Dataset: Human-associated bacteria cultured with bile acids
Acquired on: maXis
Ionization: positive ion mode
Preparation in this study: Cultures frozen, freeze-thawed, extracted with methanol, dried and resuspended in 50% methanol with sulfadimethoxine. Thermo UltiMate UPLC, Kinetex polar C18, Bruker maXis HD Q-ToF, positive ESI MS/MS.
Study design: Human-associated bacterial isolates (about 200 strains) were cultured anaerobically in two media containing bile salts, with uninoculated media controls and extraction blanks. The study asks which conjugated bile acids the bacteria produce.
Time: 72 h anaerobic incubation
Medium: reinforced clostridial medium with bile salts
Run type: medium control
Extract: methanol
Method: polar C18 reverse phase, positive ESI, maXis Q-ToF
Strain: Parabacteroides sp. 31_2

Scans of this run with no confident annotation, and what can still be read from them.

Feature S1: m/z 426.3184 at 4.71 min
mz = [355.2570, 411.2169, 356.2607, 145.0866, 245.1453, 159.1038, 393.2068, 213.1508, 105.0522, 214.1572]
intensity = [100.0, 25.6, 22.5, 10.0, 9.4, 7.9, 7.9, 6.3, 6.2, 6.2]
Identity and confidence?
Small ions: 145.0866 C7H13O3+.

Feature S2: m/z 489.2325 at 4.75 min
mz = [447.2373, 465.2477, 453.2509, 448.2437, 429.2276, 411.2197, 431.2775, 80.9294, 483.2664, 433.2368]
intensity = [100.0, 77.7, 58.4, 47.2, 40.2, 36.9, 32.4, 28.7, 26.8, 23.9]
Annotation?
No annotation.

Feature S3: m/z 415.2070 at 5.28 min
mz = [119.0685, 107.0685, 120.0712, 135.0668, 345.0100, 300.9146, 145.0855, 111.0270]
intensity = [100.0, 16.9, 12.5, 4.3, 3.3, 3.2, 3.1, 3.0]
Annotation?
Tentative composition C22H32NaO6+. A better scan would help confirm this.

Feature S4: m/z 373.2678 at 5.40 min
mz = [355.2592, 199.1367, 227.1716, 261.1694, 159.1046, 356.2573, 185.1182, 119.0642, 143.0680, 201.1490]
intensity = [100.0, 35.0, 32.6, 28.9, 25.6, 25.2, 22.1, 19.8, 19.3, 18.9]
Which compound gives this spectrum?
Tentative composition C19H37N2O5+. A better scan would help confirm this.

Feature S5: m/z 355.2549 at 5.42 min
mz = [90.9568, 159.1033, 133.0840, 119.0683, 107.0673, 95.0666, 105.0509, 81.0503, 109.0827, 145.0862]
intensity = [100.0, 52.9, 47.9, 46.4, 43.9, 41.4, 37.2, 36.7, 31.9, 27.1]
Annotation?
Small ions: 145.0862 C7H13O3+.

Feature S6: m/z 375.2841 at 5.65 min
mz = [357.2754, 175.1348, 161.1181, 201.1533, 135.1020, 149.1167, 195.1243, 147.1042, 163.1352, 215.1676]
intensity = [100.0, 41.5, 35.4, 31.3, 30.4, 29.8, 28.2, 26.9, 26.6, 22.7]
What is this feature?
Small ions: 161.1181 C8H17O3+, 149.1167 C7H17O3+, 135.1020 C6H15O3+. Ranked ion formulas (unconfirmed): C19H39N2O5+ (score 0.28, explains 61%).

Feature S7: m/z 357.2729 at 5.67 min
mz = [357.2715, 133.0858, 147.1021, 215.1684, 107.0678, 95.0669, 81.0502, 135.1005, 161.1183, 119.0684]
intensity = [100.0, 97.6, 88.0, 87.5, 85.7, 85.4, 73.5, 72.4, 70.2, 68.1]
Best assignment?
Small ions: 147.1021 C7H15O3+.

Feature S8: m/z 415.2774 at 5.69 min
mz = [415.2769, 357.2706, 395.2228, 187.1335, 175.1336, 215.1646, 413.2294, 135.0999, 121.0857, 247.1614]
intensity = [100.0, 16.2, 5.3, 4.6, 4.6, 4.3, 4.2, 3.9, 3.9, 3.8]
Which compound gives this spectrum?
Small ions: 121.0857 C5H13O3+.

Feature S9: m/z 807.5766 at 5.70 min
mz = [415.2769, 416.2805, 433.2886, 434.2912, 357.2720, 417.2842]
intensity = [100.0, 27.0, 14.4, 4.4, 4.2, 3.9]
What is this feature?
The ion is C48H80NaO8+. A better scan would help confirm this. Much of the strong signal is not assigned to this ion.

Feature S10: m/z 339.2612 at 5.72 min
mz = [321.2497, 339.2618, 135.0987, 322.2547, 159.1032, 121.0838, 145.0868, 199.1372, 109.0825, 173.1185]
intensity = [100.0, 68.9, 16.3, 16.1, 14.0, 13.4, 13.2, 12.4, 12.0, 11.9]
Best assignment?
Losses from the precursor: H2O to 321.2497. Small ions: 145.0868 C7H13O3+.

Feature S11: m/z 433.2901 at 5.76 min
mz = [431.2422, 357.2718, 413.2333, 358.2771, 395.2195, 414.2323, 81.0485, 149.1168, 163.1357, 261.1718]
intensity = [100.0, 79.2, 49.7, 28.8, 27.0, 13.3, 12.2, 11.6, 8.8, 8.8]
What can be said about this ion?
Small ions: 149.1168 C7H17O3+.

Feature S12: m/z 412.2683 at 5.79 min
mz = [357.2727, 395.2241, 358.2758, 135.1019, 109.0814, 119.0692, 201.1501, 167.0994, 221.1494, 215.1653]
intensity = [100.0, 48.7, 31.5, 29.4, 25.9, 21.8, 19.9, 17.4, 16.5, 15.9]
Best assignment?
Small ions: 135.1019 C6H15O3+.

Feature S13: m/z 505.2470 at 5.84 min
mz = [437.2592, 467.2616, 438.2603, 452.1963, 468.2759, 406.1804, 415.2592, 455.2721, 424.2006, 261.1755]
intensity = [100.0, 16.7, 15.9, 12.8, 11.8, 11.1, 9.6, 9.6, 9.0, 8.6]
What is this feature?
Tentatively Velusetrag, CC(C)n1c(=O)c(C(=O)NC2CC3CCC(C2)N3CC(O)CN(C)S(C)(=O)=O)cc2ccccc21 (C25H36N4O5S, [M+H]+). A better scan would help confirm this.
Possible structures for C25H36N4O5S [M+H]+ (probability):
  Velusetrag, CC(C)n1c(=O)c(C(=O)NC2CC3CCC(C2)N3CC(O)CN(C)S(C)(=O)=O)cc2ccccc21 (0.67)
  something else (0.33)

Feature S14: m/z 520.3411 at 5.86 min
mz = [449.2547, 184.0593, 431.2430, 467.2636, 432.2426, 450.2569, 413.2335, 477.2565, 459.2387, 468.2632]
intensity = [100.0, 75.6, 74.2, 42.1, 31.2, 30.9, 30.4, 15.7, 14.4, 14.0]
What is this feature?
Tentatively the lipid LPC 18:2 (C26H50NO7P, [M+H]+). A better scan would help confirm this.

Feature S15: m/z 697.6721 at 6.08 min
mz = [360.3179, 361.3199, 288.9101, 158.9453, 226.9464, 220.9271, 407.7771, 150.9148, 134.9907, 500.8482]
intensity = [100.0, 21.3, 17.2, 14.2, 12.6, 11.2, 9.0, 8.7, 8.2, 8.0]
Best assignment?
Likely inorganic or metal-containing ion.
